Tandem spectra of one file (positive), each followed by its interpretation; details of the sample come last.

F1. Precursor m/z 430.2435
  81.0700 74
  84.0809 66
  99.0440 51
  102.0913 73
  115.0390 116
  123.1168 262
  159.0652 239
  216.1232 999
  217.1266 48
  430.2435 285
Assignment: Likely COC(=O)CCC(=O)OCCN1C(C)(C)CC(OC(=O)CCC(=O)OC)CC1(C)C (C21H35NO8, [M+H]+). Likely class: Carboxylic acids and derivatives. (p = 0.78). Retention 2.3 min.
Assigned peaks: 81.0700 C6H9+ | 84.0809 C5H10N+ tetrahydropyridinium (piperidine type) | 99.0440 C5H7O2+ | 102.0913 C5H12NO+ | 115.0390 C5H7O3+ from *C(=O)CCC(=O)OC | 123.1168 C9H15+ | 159.0652 C7H11O4+ from *CCOC(=O)CCC(=O)OC | 216.1232 C10H18NO4+ | 430.2435 C21H36NO8+ precursor
Structure candidates for C21H35NO8 [M+H]+, most likely first: COC(=O)CCC(=O)OCCN1C(C)(C)CC(OC(=O)CCC(=O)OC)CC1(C)C 0.78 | other 0.22

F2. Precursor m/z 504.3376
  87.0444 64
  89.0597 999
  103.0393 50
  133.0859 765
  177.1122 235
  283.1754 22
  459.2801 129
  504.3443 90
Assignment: Tentatively CCOCCOCCOCCOCCOCCOCCOCCOCCOCCOCCO (C22H46O11, [M+NH4]+). (p = 0.64). Retention 2.0 min.
Assigned peaks: 87.0444 C4H7O2+ | 89.0597 C4H9O2+ | 103.0393 C4H7O3+ | 133.0859 C6H13O3+ | 177.1122 C8H17O4+ | 459.2801 C20H43O11+ (C2H7N lost)
Structure candidates for C22H46O11 [M+NH4]+, most likely first: CCOCCOCCOCCOCCOCCOCCOCCOCCOCCOCCO 0.64 | OCCOCCOCCOCCOCCCCOCCOCCOCCOCCOCCO 0.03 | other 0.33

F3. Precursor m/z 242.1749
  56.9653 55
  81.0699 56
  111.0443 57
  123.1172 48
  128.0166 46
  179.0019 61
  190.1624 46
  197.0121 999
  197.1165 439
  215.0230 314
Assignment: Ion formula probably C13H24NO3+. This scan alone may not settle the call. Much of the strong signal is not assigned to this ion. Retention 2.2 min.

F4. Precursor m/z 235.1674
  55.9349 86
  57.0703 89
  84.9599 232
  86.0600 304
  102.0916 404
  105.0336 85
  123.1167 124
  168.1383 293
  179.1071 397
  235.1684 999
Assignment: Low-mass fragments fit 123.1167 C9H15+, 57.0703 C4H9+. Formula: undetermined. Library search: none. Retention 2.0 min.

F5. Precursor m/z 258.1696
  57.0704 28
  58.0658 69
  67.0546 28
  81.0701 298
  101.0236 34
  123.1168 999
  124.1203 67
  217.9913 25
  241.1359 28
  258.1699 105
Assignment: Likely formula C13H20O4 ([M+NH4]+, ion C13H24NO4+). (p = 0.81). Retention 2.0 min.
Assigned peaks: 81.0701 C6H9+ (C7H15NO4 lost) | 123.1168 C9H15+ (C4H9NO4 lost) | 258.1699 C13H24NO4+ precursor

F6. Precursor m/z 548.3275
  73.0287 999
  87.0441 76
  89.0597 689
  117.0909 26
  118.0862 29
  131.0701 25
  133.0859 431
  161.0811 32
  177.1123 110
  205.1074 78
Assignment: Likely formula C23H46O13 ([M+NH4]+, ion C23H50NO13+). (p = 0.88). Retention 2.2 min.
Assigned peaks: 73.0287 C3H5O2+ | 87.0441 C4H7O2+ | 89.0597 C4H9O2+ | 133.0859 C6H13O3+ | 177.1123 C8H17O4+ | 205.1074 C9H17O5+
Structure candidates for C23H46O13 [M+NH4]+, most likely first: O=COCCOCCOCCOCCOCCOCCOCCOCCOCCOCCOCCO (in silico) 0.20 | other 0.80

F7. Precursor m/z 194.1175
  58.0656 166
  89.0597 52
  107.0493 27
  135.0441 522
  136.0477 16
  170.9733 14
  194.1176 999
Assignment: Likely formula C11H16NO2 ([M]+, ion C11H16NO2+). (p = 0.88). Retention 2.0 min.
Assigned peaks: 58.0656 C3H8N+ (C8H8O2 lost) | 107.0493 C7H7O+ (C4H9NO lost) | 135.0441 C8H7O2+ (C3H9N lost) | 194.1176 C11H16NO2+ precursor
Structure candidates for C11H16NO2 [M]+, most likely first: (4-carboxyphenyl)methyl-trimethylazanium, C[N+](C)(C)Cc1ccc(C(=O)O)cc1 0.57 | (3-carboxyphenyl)methyl-trimethylazanium, C[N+](C)(C)Cc1cccc(C(=O)O)c1 0.06 | other 0.37

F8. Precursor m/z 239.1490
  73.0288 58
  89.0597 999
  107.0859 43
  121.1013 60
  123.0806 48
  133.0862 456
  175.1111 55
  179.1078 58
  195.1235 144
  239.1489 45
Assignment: Likely pentaethylene glycol, OCCOCCOCCOCCOCCO (C10H22O6, [M+H]+). Likely class: Organooxygen compounds. (p = 0.88). Retention 2.3 min.
Assigned peaks: 73.0288 C3H5O2+ (C7H18O4 lost) | 89.0597 C4H9O2+ from *CCOCCO | 107.0859 C8H11+ (C2H12O6 lost) | 121.1013 C9H13+ (CH10O6 lost) | 123.0806 C8H11O+ (C2H12O5 lost) | 133.0862 C6H13O3+ from *CCOCCOCCO | 195.1235 C8H19O5+ (C2H4O lost) | 239.1489 C10H23O6+ precursor
Structure candidates for C10H22O6 [M+H]+, most likely first: pentaethylene glycol, OCCOCCOCCOCCOCCO 0.88 | other 0.12

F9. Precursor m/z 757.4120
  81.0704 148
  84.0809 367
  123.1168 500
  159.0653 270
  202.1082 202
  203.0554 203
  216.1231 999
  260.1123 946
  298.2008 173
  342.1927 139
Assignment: Low-mass fragments fit 123.1168 C9H15+, 84.0809 C5H10N+, 81.0704 C6H9+. Formula: undetermined. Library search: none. Retention 2.4 min.

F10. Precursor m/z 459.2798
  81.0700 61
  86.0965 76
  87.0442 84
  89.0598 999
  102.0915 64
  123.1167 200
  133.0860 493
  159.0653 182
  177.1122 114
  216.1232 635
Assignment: Likely decaethylene glycol, OCCOCCOCCOCCOCCOCCOCCOCCOCCOCCO (C20H42O11, [M+H]+). Likely class: Organooxygen compounds. (p = 0.75). Retention 2.0 min.
Assigned peaks: 81.0700 C6H9+ | 87.0442 C4H7O2+ | 89.0598 C4H9O2+ from *CCOCCO | 123.1167 C9H15+ | 133.0860 C6H13O3+ from *CCOCCOCCO | 159.0653 C7H11O4+ | 177.1122 C8H17O4+ from *CCOCCOCCOCCO
Structure candidates for C20H42O11 [M+H]+, most likely first: decaethylene glycol, OCCOCCOCCOCCOCCOCCOCCOCCOCCOCCO 0.75 | other 0.25

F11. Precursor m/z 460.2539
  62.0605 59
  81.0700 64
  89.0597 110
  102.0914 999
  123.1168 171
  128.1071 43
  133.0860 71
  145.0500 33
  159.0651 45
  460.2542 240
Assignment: Ion formula probably C22H38NO9+. This scan alone may not settle the call. (p = 0.76). Retention 2.2 min.
Assigned peaks: 62.0605 C2H8NO+ | 81.0700 C6H9+ | 89.0597 C4H9O2+ | 102.0914 C5H12NO+ | 123.1168 C9H15+ | 128.1071 C7H14NO+ | 133.0860 C6H13O3+ | 159.0651 C7H11O4+ | 460.2542 C22H38NO9+ precursor

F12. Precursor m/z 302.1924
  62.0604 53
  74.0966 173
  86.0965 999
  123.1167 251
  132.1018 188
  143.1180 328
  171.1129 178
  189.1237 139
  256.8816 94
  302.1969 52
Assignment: Ion formula probably C13H29NNaO5+. This ion alone may not settle the call. (p = 0.55). Retention 2.0 min.
Assigned peaks: 62.0604 C2H8NO+ | 74.0966 C4H12N+ | 86.0965 C5H12N+ | 123.1167 C9H15+ (C4H14NNaO5 lost) | 132.1018 C6H14NO2+ (C7H15NaO3 lost) | 302.1969 C13H29NNaO5+ precursor

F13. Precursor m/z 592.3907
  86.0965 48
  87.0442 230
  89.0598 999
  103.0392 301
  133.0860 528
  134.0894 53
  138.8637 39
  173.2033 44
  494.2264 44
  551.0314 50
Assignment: Likely formula C26H54O13 ([M+NH4]+, ion C26H58NO13+). Likely class: Organooxygen compounds. (p = 0.79). Retention 2.1 min.
Assigned peaks: 87.0442 C4H7O2+ | 89.0598 C4H9O2+ | 103.0392 C4H7O3+ | 133.0860 C6H13O3+
Structure candidates for C26H54O13 [M+NH4]+, most likely first: CCOCCOCCOCCOCCOCCOCCOCCOCCOCCOCCOCCOCCO 0.16 | OCCOCCOCCOCCOCCOCCCCOCCOCCOCCOCCOCCOCCO 0.09 | other 0.75

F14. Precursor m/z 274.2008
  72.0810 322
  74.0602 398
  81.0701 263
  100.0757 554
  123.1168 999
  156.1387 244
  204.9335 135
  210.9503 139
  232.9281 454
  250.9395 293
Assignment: Likely formula C14H27NO4 ([M+H]+, ion C14H28NO4+). (p = 0.74). Retention 2.1 min.
Assigned peaks: 72.0810 C4H10N+ | 74.0602 C3H8NO+ | 81.0701 C6H9+ (C8H19NO4 lost) | 100.0757 C5H10NO+ (C9H18O3 lost) | 123.1168 C9H15+ (C5H13NO4 lost) | 156.1387 C9H18NO+ (C5H10O3 lost)

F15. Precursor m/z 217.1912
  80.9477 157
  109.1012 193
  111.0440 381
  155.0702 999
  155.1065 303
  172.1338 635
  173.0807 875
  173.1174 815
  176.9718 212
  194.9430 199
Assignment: Ion formula probably C11H25N2O2+. This scan alone may not settle the call. Retention 2.0 min.

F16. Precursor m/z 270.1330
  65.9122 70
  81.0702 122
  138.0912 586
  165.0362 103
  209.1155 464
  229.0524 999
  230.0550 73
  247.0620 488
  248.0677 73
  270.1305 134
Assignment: Neutral losses: C5H8O4 to 138.0912. Low-mass fragments fit 81.0702 C6H9+. Formula: undetermined. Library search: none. Retention 2.4 min.

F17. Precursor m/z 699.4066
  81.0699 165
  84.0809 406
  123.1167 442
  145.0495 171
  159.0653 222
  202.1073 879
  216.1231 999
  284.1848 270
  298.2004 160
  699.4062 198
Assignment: Low-mass fragments fit 123.1167 C9H15+, 84.0809 C5H10N+, 81.0699 C6H9+. Formula: undetermined. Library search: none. Retention 2.4 min.

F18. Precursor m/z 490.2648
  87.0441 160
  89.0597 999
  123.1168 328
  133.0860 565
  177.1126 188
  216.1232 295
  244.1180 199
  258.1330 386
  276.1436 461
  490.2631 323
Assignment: Ion formula probably C23H40NO10+. (p = 0.82). Retention 2.1 min.
Assigned peaks: 87.0441 C4H7O2+ | 89.0597 C4H9O2+ | 123.1168 C9H15+ | 133.0860 C6H13O3+ | 177.1126 C8H17O4+ | 216.1232 C10H18NO4+ | 244.1180 C11H18NO5+ | 258.1330 C12H20NO5+ | 276.1436 C12H22NO6+ | 490.2631 C23H40NO10+ precursor

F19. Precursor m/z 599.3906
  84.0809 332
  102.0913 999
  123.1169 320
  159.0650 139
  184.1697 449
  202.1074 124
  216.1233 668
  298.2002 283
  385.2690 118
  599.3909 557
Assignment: Low-mass fragments fit 123.1169 C9H15+, 84.0809 C5H10N+. Formula candidates: C31H55N2O9+ (score 0.11, explains 96%). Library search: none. Retention 2.2 min.

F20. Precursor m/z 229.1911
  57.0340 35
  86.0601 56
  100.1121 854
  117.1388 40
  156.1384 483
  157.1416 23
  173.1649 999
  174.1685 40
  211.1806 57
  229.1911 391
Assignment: Likely N-[6-(propanoylamino)hexyl]propanamide, CCC(=O)NCCCCCCNC(=O)CC (C12H24N2O2, [M+H]+). Likely class: Carboxylic acids and derivatives. (p = 0.74). Retention 2.0 min.
Assigned peaks: 86.0601 C4H8NO+ from *CNC(=O)CC | 100.1121 C6H14N+ (C6H11NO2 lost) | 117.1388 C6H17N2+ (C6H8O2 lost) | 156.1384 C9H18NO+ from *CCCCCCNC(=O)CC | 173.1649 C9H21N2O+ from *NCCCCCCNC(=O)CC | 211.1806 C12H23N2O+ (H2O lost) | 229.1911 C12H25N2O2+ precursor
Structure candidates for C12H24N2O2 [M+H]+, most likely first: N-[6-(propanoylamino)hexyl]propanamide, CCC(=O)NCCCCCCNC(=O)CC 0.74 | other 0.26

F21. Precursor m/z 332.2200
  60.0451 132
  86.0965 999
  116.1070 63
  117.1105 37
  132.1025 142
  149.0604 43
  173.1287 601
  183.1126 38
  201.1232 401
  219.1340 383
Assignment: Tentatively Leu-Ser-Ile, CCC(C)C(NC(=O)C(CO)NC(=O)C(N)CC(C)C)C(=O)O or a related isomer (C15H29N3O5, [M+H]+). (p = 0.51). Retention 2.0 min.
Assigned peaks: 60.0451 C2H6NO+ | 86.0965 C5H12N+ | 116.1070 C6H14NO+ | 132.1025 C6H14NO2+ | 149.0604 C9H9O2+ (C6H21N3O3 lost) | 173.1287 C8H17N2O2+ (C7H13NO3 lost) | 201.1232 C9H17N2O3+ (C6H13NO2 lost) | 219.1340 C9H19N2O4+ (C6H11NO lost)
Structure candidates for C15H29N3O5 [M+H]+, most likely first: Ile-Ser-Ile, CCC(C)C(N)C(=O)NC(CO)C(=O)NC(C(=O)O)C(C)CC 0.11 | Leu-Ser-Leu, CC(C)CC(N)C(=O)NC(CO)C(=O)NC(CC(C)C)C(=O)O 0.06 | Ile-Ser-Leu, CCC(C)C(N)C(=O)NC(CO)C(=O)NC(CC(C)C)C(=O)O 0.04 | Leu-Ser-Ile, CCC(C)C(NC(=O)C(CO)NC(=O)C(N)CC(C)C)C(=O)O 0.04 | other 0.75

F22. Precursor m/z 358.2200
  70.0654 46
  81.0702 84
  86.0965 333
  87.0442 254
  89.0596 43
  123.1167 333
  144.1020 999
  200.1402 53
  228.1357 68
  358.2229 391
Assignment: Ion formula probably C18H32NO6+. This scan alone may not settle the call. (p = 0.75). Retention 2.0 min.
Assigned peaks: 70.0654 C4H8N+ | 81.0702 C6H9+ | 86.0965 C5H12N+ | 87.0442 C4H7O2+ | 89.0596 C4H9O2+ | 123.1167 C9H15+ | 144.1020 C7H14NO2+ | 358.2229 C18H32NO6+ precursor

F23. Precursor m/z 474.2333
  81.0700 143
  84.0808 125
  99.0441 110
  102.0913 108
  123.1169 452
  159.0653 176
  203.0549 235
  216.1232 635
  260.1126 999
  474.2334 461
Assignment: Ion formula probably C22H36NO10+. (p = 0.70). Retention 2.0 min.
Assigned peaks: 81.0700 C6H9+ | 84.0808 C5H10N+ | 99.0441 C5H7O2+ | 102.0913 C5H12NO+ | 123.1169 C9H15+ | 159.0653 C7H11O4+ | 203.0549 C8H11O6+ | 216.1232 C10H18NO4+ | 260.1126 C11H18NO6+ | 474.2334 C22H36NO10+ precursor

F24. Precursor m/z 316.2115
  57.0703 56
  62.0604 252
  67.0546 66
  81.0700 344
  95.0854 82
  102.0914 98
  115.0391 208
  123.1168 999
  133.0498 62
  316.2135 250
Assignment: Likely formula C16H29NO5 ([M+H]+, ion C16H30NO5+). Likely class: Fatty Acyls. (p = 0.89). Retention 2.3 min.
Assigned peaks: 57.0703 C4H9+ | 62.0604 C2H8NO+ | 67.0546 C5H7+ | 81.0700 C6H9+ | 95.0854 C7H11+ | 102.0914 C5H12NO+ | 115.0391 C5H7O3+ | 123.1168 C9H15+ (C7H15NO5 lost) | 133.0498 C5H9O4+ (C11H21NO lost) | 316.2135 C16H30NO5+ precursor
Structure candidates for C16H29NO5 [M+H]+, most likely first: COC(=O)CCC(=O)OC1CC(C)(C)N(CCO)C(C)(C)C1 (in silico) 0.16 | COC(=O)CCC(=O)OCCN1C(C)(C)CC(O)CC1(C)C 0.06 | other 0.78

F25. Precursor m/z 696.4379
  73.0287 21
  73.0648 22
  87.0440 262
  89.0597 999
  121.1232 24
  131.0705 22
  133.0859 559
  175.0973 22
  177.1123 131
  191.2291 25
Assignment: Likely HO-PEG15-OH, OCCOCCOCCOCCOCCOCCOCCOCCOCCOCCOCCOCCOCCOCCOCCO (C30H62O16, [M+NH4]+). Likely class: Organooxygen compounds. (p = 0.89). Retention 2.3 min.
Assigned peaks: 87.0440 C4H7O2+ | 89.0597 C4H9O2+ from *CCOCCO | 133.0859 C6H13O3+ from *CCOCCOCCO | 177.1123 C8H17O4+ from *CCOCCOCCOCCO
Structure candidates for C30H62O16 [M+NH4]+, most likely first: HO-PEG15-OH, OCCOCCOCCOCCOCCOCCOCCOCCOCCOCCOCCOCCOCCOCCOCCO 0.89 | other 0.11

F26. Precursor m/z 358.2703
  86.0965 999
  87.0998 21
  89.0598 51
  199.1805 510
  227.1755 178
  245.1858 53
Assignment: Likely formula C18H35N3O4 ([M+H]+, ion C18H36N3O4+). (p = 0.98). Retention 2.3 min.
Assigned peaks: 86.0965 C5H12N+ | 199.1805 C11H23N2O+ (C7H13NO3 lost) | 227.1755 C12H23N2O2+ (C6H13NO2 lost) | 245.1858 C12H25N2O3+ (C6H11NO lost)
Structure candidates for C18H35N3O4 [M+H]+, most likely first: Leu-leu-leu, CC(C)CC(N)C(=O)NC(CC(C)C)C(=O)NC(CC(C)C)C(=O)O 0.15 | Ile-Ile-Ile, CCC(C)C(N)C(=O)NC(C(=O)NC(C(=O)O)C(C)CC)C(C)CC 0.04 | other 0.81

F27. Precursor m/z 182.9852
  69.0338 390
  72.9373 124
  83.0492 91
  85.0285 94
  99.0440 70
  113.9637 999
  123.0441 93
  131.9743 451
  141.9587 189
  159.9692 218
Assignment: Likely iron adduct ion: FeC5H7N2O2+. This scan alone may not settle the call. (p = 0.86). Retention 2.0 min.

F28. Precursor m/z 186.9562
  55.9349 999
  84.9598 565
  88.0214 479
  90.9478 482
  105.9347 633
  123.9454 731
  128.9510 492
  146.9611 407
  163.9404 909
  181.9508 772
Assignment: Likely inorganic or metal-containing ion. (p = 0.80). Retention 2.0 min.

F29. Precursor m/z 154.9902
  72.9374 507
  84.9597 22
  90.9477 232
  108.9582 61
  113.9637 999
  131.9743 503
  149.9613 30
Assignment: Likely inorganic or metal-containing ion. (p = 0.80). Retention 2.1 min.

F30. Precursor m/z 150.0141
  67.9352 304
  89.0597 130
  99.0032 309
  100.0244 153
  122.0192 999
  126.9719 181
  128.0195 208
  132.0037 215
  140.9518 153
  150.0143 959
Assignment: Neutral losses: H2O to 132.0037, CO to 122.0192. Formula: undetermined. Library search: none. Retention 2.1 min.

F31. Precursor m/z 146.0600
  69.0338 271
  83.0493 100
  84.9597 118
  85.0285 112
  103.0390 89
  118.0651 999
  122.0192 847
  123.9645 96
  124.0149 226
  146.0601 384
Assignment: Ion formula C9H8NO+; adduct and structure open. Retention 2.2 min.

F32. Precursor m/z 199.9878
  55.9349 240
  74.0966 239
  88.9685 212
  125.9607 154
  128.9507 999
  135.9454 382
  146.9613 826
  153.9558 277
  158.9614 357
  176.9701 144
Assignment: Likely inorganic or metal-containing ion. (p = 0.80). Retention 2.3 min.

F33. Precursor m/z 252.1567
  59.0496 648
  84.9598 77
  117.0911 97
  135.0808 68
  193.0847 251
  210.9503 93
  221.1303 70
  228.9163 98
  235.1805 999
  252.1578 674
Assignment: Ion formula C12H23NNaO3+; adduct and structure open. This ion alone may not settle the call. Retention 2.1 min.

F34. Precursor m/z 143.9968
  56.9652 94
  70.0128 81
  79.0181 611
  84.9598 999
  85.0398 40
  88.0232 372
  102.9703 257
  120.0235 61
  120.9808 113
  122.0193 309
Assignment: Likely inorganic or metal-containing ion. This scan alone may not settle the call. (p = 0.77). Retention 2.0 min.

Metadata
Source given for the study: environmental samples
Instrument: Q Exactive
Preparation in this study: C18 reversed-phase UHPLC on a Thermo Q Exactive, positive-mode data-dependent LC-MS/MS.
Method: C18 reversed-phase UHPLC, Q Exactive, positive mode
Data set: EMP 500 Metabolomics
